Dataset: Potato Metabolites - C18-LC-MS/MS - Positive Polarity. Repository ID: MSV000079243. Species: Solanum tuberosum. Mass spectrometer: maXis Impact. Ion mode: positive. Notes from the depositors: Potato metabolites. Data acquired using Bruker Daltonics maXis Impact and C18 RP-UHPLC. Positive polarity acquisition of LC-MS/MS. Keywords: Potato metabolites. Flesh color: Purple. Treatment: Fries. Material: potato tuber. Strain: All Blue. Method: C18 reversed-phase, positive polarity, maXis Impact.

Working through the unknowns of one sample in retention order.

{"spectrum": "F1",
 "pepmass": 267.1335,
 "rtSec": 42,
 "ms2": [[109.078, 10], [161.107, 10, "C10H13N2+"], [175.083, 10], [179.120, 8], [187.084, 10], [187.121, 7], [189.103, 10, "C11H13N2O+ (loss of C2H6O3)"], [191.080, 15, "C10H11N2O2+ (loss of C3H8O2)"], [205.097, 8, "C11H13N2O2+ (loss of C2H6O2)"], [207.113, 37, "C11H15N2O2+ (loss of C2H4O2)"], [208.115, 12], [223.106, 10, "C11H15N2O3+ (loss of C2H4O)"], [236.114, 22], [237.125, 43, "C12H17N2O3+ (loss of CH2O)"], [249.126, 16], [250.124, 7], [251.136, 18], [267.133, 100, "C13H19N2O4+ precursor"]]}
Interpretation: Ion C13H19N2O4+, likely [M+H]+ of C13H18N2O4; structure open. (p = 0.75)

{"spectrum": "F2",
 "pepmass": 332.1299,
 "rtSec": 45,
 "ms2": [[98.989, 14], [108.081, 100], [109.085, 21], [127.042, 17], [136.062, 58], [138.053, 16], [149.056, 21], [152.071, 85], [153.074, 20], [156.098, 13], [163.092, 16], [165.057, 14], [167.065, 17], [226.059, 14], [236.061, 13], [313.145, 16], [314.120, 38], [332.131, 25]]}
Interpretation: Precursor loses H2O to 314.120, C6H8O6 to 156.098. By mass alone: 108.081 C7H10N+. No confident formula. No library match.

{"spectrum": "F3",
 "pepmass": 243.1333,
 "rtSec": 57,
 "ms2": [[95.058, 17], [107.059, 16, "C6H7N2+"], [111.082, 15], [122.081, 18, "C4H12NO3+"], [135.091, 17, "C8H11N2+"], [138.095, 15], [147.097, 20], [149.070, 31, "C8H9N2O+ (loss of C3H10O3)"], [161.107, 42, "C10H13N2+ (loss of CH6O4)"], [163.085, 34, "C9H11N2O+ (loss of C2H8O3)"], [177.103, 22, "C10H13N2O+ (loss of CH6O3)"], [179.117, 55, "C10H15N2O+ (loss of CH2O2 + H2O)"], [189.103, 35, "C11H13N2O+ (loss of 3 H2O)"], [190.098, 18], [207.111, 100, "C11H15N2O2+ (loss of 2 H2O)"], [225.123, 23, "C11H17N2O3+ (loss of H2O)"], [241.153, 24], [243.131, 21, "C11H19N2O4+ precursor"]]}
Interpretation: Ion formula probably C11H19N2O4+. (p = 0.61)

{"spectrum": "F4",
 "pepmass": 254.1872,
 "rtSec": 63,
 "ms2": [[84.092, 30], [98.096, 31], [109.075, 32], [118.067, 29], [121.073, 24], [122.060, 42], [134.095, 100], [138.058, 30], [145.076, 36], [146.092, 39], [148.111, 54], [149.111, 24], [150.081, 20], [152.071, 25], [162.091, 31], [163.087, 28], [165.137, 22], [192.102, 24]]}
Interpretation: By mass alone: 98.096 C6H12N+. Candidate ion formulas, none certain: C13H24N3O2+ (score 0.19, explains 51%). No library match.

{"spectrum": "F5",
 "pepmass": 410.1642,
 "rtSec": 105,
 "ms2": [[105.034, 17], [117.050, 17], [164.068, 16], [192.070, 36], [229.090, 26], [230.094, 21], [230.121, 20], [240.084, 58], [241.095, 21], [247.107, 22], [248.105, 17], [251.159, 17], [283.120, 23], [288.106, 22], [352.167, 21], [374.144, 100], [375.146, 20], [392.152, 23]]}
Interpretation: Precursor loses H2O to 392.152, 2 H2O to 374.144. No confident formula. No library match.

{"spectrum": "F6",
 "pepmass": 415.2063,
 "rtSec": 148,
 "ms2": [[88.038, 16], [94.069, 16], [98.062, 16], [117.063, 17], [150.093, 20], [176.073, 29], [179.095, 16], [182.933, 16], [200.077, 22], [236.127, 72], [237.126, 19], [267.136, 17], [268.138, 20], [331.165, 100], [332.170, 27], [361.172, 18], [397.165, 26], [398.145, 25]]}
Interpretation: Precursor loses 3 H2O to 361.172. By mass alone: 88.038 C3H6NO2+. No confident formula. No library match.

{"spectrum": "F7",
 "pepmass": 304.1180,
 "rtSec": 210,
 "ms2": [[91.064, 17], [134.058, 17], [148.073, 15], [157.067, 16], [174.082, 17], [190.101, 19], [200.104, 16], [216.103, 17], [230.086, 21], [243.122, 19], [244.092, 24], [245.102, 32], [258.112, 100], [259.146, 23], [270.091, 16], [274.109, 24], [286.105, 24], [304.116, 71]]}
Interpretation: Precursor loses H2O to 286.105, CH2O to 274.109, CH2O2 to 258.112. No confident formula. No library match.

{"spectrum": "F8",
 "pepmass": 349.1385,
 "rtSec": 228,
 "ms2": [[93.034, 24, "C6H5O+"], [130.066, 52, "C9H8N+"], [132.080, 26, "C9H10N+"], [143.066, 26], [144.079, 86], [146.059, 98, "C9H8NO+"], [151.037, 25, "C8H7O3+"], [156.079, 53, "C11H10N+"], [160.081, 24], [168.082, 53, "C12H10N+"], [169.047, 33], [170.059, 26, "C11H8NO+"], [172.076, 23, "C11H10NO+"], [188.068, 100], [219.112, 27, "C12H15N2O2+"], [229.097, 31, "C13H13N2O2+"], [261.128, 30], [289.135, 23]]}
Interpretation: Ion C17H21N2O6+, likely [M+H]+ of C17H20N2O6; structure open. (p = 0.84).
Ranked candidates: 24% CC(=O)OC(C)C(NC(Cc1c[nH]c2ccccc12)C(=O)O)C(=O)O as [M+H]+ | 3% O=C(O)CCCC(NC(Cc1c[nH]c2ccccc12)C(=O)O)C(=O)O as [M+H]+ | 3% N-(1-Deoxy-1-fructosyl)tryptophan, O=C(O)C(Cc1c[nH]c2ccccc12)NCC1(O)OC(CO)C(O)C1O as [M+H-H2O]+ | 70% something else

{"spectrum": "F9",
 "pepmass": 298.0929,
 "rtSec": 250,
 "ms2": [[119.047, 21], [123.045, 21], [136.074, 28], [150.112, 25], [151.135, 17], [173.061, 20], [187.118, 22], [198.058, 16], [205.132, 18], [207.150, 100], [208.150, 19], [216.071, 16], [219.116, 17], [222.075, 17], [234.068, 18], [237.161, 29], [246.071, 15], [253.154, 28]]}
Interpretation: By mass alone: 150.112 C6H16NO3+. No confident formula. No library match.

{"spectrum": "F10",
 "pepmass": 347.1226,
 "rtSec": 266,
 "ms2": [[178.120, 27], [193.076, 24, "C13H9N2+"], [211.087, 95, "C13H11N2O+"], [222.112, 53, "C12H16NO3+"], [224.130, 41], [239.084, 29], [250.107, 67, "C13H16NO4+ (loss of C4H3NO2)"], [257.092, 36, "C14H13N2O3+ (loss of C3H6O3)"], [274.109, 23, "C15H16NO4+ (loss of C2H3NO2)"], [283.112, 32], [285.088, 31, "C15H13N2O4+ (loss of C2H6O2)"], [291.133, 51, "C15H19N2O4+ (loss of C2O2)"], [292.118, 39, "C15H18NO5+ (loss of C2HNO)"], [293.089, 31], [311.101, 35, "C17H15N2O4+ (loss of 2 H2O)"], [329.113, 100, "C17H17N2O5+ (loss of H2O)"], [330.121, 28], [347.120, 23, "C17H19N2O6+ precursor"]]}
Interpretation: Ion formula probably C17H19N2O6+. (p = 0.79).
Ranked candidates for C17H18N2O6 [M+H]+: 12% Nifedipine, COC(=O)C1=C(C)NC(C)=C(C(=O)OC)C1c1ccccc1[N+](=O)[O-] | 88% something else

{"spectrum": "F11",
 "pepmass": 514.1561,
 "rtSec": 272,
 "ms2": [[102.064, 6], [134.091, 6], [147.043, 8, "C9H7O2+"], [157.048, 6, "C7H9O4+"], [163.038, 9, "C9H7O3+"], [165.055, 6, "C9H9O3+"], [167.034, 100, "C8H7O4+"], [168.039, 18], [177.022, 7], [187.036, 7], [204.064, 6, "C11H10NO3+"], [222.112, 8, "C12H16NO3+"], [293.189, 6], [315.055, 10, "C9H15O12+"], [317.066, 10, "C16H13O7+"], [384.136, 6], [386.126, 7], [480.103, 6]]}
Interpretation: Ion formula probably C22H28NO13+. (p = 0.59)

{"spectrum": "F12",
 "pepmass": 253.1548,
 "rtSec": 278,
 "ms2": [[133.077, 10, "C8H9N2+"], [134.054, 10], [135.090, 13, "C8H11N2+"], [147.093, 10, "C9H11N2+"], [161.109, 25, "C10H13N2+ (loss of C3H8O3)"], [162.115, 26], [163.121, 59, "C10H15N2+ (loss of C3H6O3)"], [175.123, 100, "C11H15N2+ (loss of C2H6O3)"], [176.129, 10], [187.124, 18, "C12H15N2+ (loss of CH6O3)"], [188.126, 11], [189.139, 67, "C12H17N2+ (loss of CH2O2 + H2O)"], [190.143, 12], [191.118, 17, "C11H15N2O+ (loss of C2H6O2)"], [205.134, 27, "C12H17N2O+ (loss of CH4O2)"], [217.133, 82, "C13H17N2O+ (loss of 2 H2O)"], [235.142, 27, "C13H19N2O2+ (loss of H2O)"], [253.153, 34, "C13H21N2O3+ precursor"]]}
Interpretation: Ion C13H21N2O3+, likely [M+H]+ of C13H20N2O3; structure open. (p = 0.79)

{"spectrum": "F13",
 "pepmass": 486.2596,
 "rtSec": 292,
 "ms2": [[110.070, 11, "C5H8N3+"], [114.092, 10, "C6H12NO+"], [117.034, 11, "C8H5O+"], [120.088, 12], [129.103, 18, "C6H13N2O+"], [145.031, 18], [147.040, 17, "C4H7N2O4+"], [165.057, 17], [167.035, 13, "C8H7O4+"], [177.054, 100, "C10H9O3+"], [178.058, 17], [198.080, 10], [221.014, 10], [222.113, 70, "C12H16NO3+"], [293.186, 12, "C16H25N2O3+"], [310.212, 20, "C16H28N3O3+"], [443.243, 10], [486.261, 33, "C26H36N3O6+ precursor"]]}
Interpretation: Ion C26H36N3O6+, likely [M+H]+ of C26H35N3O6; structure open. (p = 0.83).
Ranked candidates: 14% COc1ccc(C=CC(=O)NCCCCCCNC(=O)C=Cc2ccc(OC)c(O)c2)cc1O as [M+NH4]+ | 12% COc1cc(C=CC(=O)NCCCCCCNC(=O)C=Cc2ccc(O)c(OC)c2)ccc1O as [M+NH4]+ | 11% COc1cc(C=CC(=O)NCCCCNCCCNC(=O)CCc2ccc(O)c(O)c2)ccc1O as [M+H]+ (in silico) | 63% something else

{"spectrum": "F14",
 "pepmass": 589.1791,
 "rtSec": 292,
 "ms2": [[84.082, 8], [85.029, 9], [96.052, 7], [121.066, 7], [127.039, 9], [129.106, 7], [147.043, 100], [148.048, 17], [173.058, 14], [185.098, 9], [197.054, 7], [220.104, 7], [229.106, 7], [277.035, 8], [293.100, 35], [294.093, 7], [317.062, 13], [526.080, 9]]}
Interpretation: By mass alone: 85.029 C4H5O2+, 84.082 C5H10N+. No confident formula. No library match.

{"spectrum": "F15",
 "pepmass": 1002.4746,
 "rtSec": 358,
 "ms2": [[85.027, 15, "C4H5O2+"], [127.040, 10, "C6H7O3+"], [145.050, 65, "C6H9O4+"], [146.052, 8], [149.135, 6], [161.136, 5], [163.060, 100, "C6H11O5+"], [189.160, 10], [201.157, 7], [222.195, 5], [289.096, 7], [290.093, 7], [301.216, 13, "C20H29O2+"], [319.226, 6, "C20H31O3+"], [325.113, 73, "C12H21O10+"], [326.114, 19], [487.162, 5], [496.274, 5, "C22H42NO11+"]]}
Interpretation: [M+NH4]+ of C44H72O24; a weak lead is CC1(C(=O)OC2OC(CO)C(O)C(O)C2O)CCCC2(C)C3CCC4(OC5OC(CO)C(O)C(OC6OC(CO)C(O)C(O)C6O)C5OC5OC(CO)C(O)C(O)C5O)CC3(CCC12)CC4(C)O or something close to it. (p = 0.52).
Ranked candidates for C44H72O24 [M+NH4]+: 40% CC1(C(=O)OC2OC(CO)C(O)C(O)C2O)CCCC2(C)C3CCC4(OC5OC(CO)C(O)C(OC6OC(CO)C(O)C(O)C6O)C5OC5OC(CO)C(O)C(O)C5O)CC3(CCC12)CC4(C)O | 3% CC1(C(=O)OC2OC(CO)C(O)C(O)C2OC2OC(CO)C(O)C(O)C2O)CCCC2(C)C3CCC4(OC5OC(CO)C(O)C(O)C5OC5OC(CO)C(O)C(O)C5O)CC3(CCC12)CC4(C)O (in silico) | 57% something else

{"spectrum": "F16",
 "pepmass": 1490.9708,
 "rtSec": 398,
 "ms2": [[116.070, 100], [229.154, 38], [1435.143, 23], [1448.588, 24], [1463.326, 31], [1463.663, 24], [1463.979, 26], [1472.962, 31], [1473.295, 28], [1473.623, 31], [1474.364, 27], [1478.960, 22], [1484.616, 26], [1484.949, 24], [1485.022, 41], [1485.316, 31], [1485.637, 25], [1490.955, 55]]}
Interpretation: Precursor loses H2O to 1472.962. By mass alone: 116.070 C5H10NO2+. No confident formula. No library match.

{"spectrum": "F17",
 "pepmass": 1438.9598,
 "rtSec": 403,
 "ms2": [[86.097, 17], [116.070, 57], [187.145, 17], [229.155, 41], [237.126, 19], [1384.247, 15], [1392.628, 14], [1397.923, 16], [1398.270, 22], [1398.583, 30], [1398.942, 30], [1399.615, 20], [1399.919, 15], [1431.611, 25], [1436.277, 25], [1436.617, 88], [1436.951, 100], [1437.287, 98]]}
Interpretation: By mass alone: 116.070 C5H10NO2+, 86.097 C5H12N+. No confident formula. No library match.

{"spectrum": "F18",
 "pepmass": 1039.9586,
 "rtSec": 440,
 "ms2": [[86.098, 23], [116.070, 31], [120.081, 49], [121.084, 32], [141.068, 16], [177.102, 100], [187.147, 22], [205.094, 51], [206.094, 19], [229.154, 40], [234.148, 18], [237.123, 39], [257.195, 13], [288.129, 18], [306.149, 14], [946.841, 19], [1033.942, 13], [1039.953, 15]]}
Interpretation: By mass alone: 120.081 C8H10N+, 116.070 C5H10NO2+, 86.098 C5H12N+. No confident formula. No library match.

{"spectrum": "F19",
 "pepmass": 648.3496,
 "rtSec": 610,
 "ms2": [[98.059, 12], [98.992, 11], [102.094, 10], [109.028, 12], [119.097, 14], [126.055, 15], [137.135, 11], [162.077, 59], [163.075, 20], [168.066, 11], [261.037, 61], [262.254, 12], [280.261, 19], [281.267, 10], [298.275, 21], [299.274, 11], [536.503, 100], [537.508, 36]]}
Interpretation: No confident formula. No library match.

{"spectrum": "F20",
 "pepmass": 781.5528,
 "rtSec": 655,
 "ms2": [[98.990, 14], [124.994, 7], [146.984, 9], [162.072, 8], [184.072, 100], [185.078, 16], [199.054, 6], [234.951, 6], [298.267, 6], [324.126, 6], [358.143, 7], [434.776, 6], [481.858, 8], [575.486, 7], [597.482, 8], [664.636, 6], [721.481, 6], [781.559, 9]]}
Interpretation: Probably PC 36:5, C44H78NO8P, as [M+H]+. The selected precursor is its M+1 isotope peak. (p = 0.70)

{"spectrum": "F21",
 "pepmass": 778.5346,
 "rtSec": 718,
 "ms2": [[86.094, 2], [104.109, 2], [124.998, 9, "C2H6O4P+"], [146.980, 11], [162.081, 2], [166.058, 2], [184.073, 100, "C5H15NO4P+"], [192.969, 3], [371.094, 3], [478.299, 2], [521.433, 2], [573.477, 3], [596.487, 2], [597.510, 3], [600.575, 2], [719.448, 4], [721.489, 3], [774.519, 2]]}
Interpretation: Ion C44H77NO8P+, likely [M+H]+ of C44H76NO8P; structure open. Likely class: Glycerophospholipids. (p = 0.82)

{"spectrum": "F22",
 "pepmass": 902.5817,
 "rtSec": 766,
 "ms2": [[95.086, 12, "C7H11+"], [119.090, 10], [121.098, 11], [123.118, 8, "C9H15+"], [149.137, 9], [152.069, 10, "C8H10NO2+"], [188.093, 15, "C8H14NO4+"], [206.047, 12], [220.036, 9, "C7H11NO5P+"], [245.235, 12], [263.234, 11, "C18H31O+"], [305.977, 10], [306.008, 9], [337.272, 10, "C21H37O3+"], [599.503, 100, "C39H67O4+"], [600.506, 18], [600.911, 10], [819.532, 9]]}
Interpretation: Tentatively the lipid PI 38:5 (C47H81O13P, [M+NH4]+). A better scan would help confirm this. (p = 0.62)

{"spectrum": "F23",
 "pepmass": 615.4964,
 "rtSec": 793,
 "ms2": [[109.101, 39, "C8H13+"], [121.100, 31, "C9H13+"], [123.114, 20], [135.118, 22, "C10H15+"], [149.128, 27], [151.149, 17, "C11H19+"], [159.117, 17, "C12H15+"], [161.132, 39, "C12H17+"], [173.130, 21], [175.140, 17], [215.179, 28, "C16H23+"], [259.204, 22, "C18H27O+"], [261.223, 29, "C18H29O+"], [335.261, 30, "C21H35O3+"], [337.276, 29, "C21H37O3+"], [597.498, 32], [598.506, 18], [615.498, 100, "C39H67O5+ precursor"]]}
Interpretation: Ion formula probably C39H67O5+. (p = 0.58)
